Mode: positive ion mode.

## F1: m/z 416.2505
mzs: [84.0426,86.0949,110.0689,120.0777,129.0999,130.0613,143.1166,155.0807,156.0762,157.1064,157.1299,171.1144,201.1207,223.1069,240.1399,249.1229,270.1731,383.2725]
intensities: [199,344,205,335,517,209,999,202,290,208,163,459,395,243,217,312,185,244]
label: [null,"C5H12N+",null,null,null,null,"C7H15N2O+","C7H11N2O2+","C6H10N3O2+","C6H13N4O+",null,null,null,"C11H15N2O3+",null,null,null,null]
-> Ion formula probably C18H34N5O6+. This spectrum alone may not be enough to confirm it. tR 202 s.

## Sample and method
Species: Homo sapiens
Mass spectrometer: maXis
Material: sputum
Extract: ethyl acetate and methanol
Clinical group: cystic fibrosis
Method: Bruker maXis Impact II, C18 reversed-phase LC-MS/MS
Project: Longitudinal CF Sputum Samples
